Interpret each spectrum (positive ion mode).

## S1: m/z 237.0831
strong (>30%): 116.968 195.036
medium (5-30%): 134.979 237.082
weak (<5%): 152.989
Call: Probably not a sample metabolite as such: calcium adduct ion, CaC8H21O3S+. tR 2203 s.

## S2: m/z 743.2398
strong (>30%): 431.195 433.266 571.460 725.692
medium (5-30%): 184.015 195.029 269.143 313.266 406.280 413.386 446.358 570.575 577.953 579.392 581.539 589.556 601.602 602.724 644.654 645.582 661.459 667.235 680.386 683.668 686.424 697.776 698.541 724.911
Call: Tentative composition C33H43O19+. A better scan would help confirm this. Some main peaks are unassigned, so the spectrum may be mixed. tR 2215 s.

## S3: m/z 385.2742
strong (>30%): 91.054 93.070 95.086 105.070 107.086 119.086 131.086 133.101 281.051 299.062 385.274
medium (5-30%): 103.076 109.101 117.070 121.101 129.070 135.117 143.086 145.101 147.117 149.045 157.101 159.117 161.133 163.061 171.117 173.133 311.237
Call: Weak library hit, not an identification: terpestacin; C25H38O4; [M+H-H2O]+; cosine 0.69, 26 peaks. Low-mass fragments fit 173.133 C13H17+, 171.117 C13H15+, 161.133 C12H17+, 159.117 C12H15+, 157.101 C12H13+, 147.117 C11H15+, 145.101 C11H13+, 143.086 C11H11+, 135.117 C10H15+, 133.101 C10H13+, 131.086 C10H11+, 129.070 C10H9+, 121.101 C9H13+, 119.086 C9H11+, 117.070 C9H9+, 109.101 C8H13+, 107.086 C8H11+, 105.070 C8H9+, 103.076 C5H11O2+, 95.086 C7H11+, 93.070 C7H9+, 91.054 C7H7+. Commonly read as 91.054 (benzyl or tropylium), though other structures fit. tR 2216 s.

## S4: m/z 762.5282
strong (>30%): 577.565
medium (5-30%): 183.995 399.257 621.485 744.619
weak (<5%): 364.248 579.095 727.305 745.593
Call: Ion formula C40H77NO10P+; adduct and structure open. A better scan would help confirm this. tR 2240 s.

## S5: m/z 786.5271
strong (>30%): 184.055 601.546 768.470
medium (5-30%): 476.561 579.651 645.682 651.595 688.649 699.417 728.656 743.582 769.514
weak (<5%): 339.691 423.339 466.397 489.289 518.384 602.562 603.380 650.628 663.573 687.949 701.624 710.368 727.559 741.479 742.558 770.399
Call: Tentative composition C42H77NO10P+. tR 2249 s.

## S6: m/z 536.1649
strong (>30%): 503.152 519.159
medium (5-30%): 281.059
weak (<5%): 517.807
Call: Reads as siloxane background ion. A better scan would help confirm this. tR 2250 s.

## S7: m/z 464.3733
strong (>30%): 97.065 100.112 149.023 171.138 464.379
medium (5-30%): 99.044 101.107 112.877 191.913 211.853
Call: Low-mass fragments fit 101.107 C5H13N2+, 100.112 C6H14N+, 97.065 C6H9O+. tR 2252 s.

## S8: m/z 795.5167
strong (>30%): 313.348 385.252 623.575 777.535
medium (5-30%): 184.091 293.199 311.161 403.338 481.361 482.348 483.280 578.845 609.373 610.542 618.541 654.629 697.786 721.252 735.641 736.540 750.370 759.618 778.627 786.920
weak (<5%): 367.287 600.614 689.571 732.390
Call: Tentative composition C44H76O10P+. A better scan would help confirm this. tR 2259 s.

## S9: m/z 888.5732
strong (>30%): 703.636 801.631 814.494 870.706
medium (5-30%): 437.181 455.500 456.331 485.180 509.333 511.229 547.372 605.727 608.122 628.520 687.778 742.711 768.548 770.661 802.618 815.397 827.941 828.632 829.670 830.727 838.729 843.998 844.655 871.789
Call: Tentative composition C50H83NO10P+. A better scan would help confirm this. tR 2266 s.

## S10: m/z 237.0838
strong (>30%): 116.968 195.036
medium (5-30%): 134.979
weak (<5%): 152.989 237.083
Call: Probably not a sample metabolite as such: calcium adduct ion, CaC8H21O3S+. tR 2271 s.

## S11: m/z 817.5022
strong (>30%): 433.233 [C19H39NaO7P+]
medium (5-30%): 184.073 [C9H12O4+•] 195.003 [C3H9NaO6P+] 313.274 [C19H37O3+] 385.274 415.222 [C19H37NaO6P+] 487.222 [C25H37NaO6P+] 505.232 [C25H39NaO7P+] 817.495 [C44H75NaO10P+ (precursor)]
weak (<5%): 120.966 176.992 185.077 198.974 353.267 407.256 600.508 645.484
Call: Tentative composition C44H75NaO10P+. tR 2276 s.

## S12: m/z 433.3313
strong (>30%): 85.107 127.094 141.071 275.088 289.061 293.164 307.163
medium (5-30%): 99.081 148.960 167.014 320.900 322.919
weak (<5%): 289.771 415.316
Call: Tentative composition C27H45O4+. Another ion of the same compound would help confirm this. Some main peaks are unassigned, so the spectrum may be mixed. tR 2279 s.

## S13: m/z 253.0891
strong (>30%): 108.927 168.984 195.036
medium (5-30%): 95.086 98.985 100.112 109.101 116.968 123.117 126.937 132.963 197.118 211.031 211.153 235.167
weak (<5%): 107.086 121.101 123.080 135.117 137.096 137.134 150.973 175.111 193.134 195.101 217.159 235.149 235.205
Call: Low-mass fragments fit 123.117 C9H15+, 109.101 C8H13+, 95.086 C7H11+. tR 2283 s.

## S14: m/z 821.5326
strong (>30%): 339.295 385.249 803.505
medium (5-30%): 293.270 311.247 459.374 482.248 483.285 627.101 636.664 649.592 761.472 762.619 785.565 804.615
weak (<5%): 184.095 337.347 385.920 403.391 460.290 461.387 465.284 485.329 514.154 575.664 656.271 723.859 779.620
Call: Tentative composition C46H78O10P+. Some main peaks are unassigned, so the spectrum may be mixed. tR 2288 s.

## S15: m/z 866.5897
strong (>30%): 339.208 [C19H32O3P+] 385.253 [C28H33O+]
medium (5-30%): 463.175 464.280 509.283 510.213 681.625 785.565 803.517 821.580 848.667
weak (<5%): 337.333 339.860 386.154 475.376 511.308 528.312 579.491 580.424 [C33H58NO7+] 649.627 728.646 849.485
Call: Tentative composition C48H85NO10P+. tR 2289 s.

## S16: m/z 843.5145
strong (>30%): 459.219 505.237 [C27H38O7P+]
medium (5-30%): 407.237 825.535
weak (<5%): 339.251 [C18H36NaO4+] 361.245 507.211 658.593
Call: Tentative composition C46H77NaO10P+. tR 2291 s.

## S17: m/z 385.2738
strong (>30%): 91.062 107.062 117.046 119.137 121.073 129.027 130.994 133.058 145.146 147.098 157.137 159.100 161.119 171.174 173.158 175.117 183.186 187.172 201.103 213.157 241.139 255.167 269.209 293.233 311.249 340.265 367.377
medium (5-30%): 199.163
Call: Ion formula C25H37O3+; adduct and structure open. A better scan would help confirm this. Some main peaks are unassigned, so the spectrum may be mixed. tR 2292 s.

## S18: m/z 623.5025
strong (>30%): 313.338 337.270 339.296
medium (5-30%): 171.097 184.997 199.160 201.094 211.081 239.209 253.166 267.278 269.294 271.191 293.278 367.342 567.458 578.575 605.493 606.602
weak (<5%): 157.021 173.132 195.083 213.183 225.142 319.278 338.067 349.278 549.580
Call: Ion formula C41H67O4+; adduct and structure open. A better scan would help confirm this. Some main peaks are unassigned, so the spectrum may be mixed. tR 2301 s.

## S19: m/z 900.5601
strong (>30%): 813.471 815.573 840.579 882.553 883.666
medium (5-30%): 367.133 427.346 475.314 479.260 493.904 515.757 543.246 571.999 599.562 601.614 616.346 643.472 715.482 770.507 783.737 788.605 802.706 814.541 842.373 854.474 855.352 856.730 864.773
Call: Ion formula C47H83NO13P+; adduct and structure open. Another ion of the same compound would help confirm this. tR 2308 s.

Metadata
Organism: Mus musculus
Mass spectrometer: LTQ Orbitrap Velos
This injection: method: lipidomics LC-MS/MS positive mode, LTQ Orbitrap Velos; material: lung; time: 7 days
Study: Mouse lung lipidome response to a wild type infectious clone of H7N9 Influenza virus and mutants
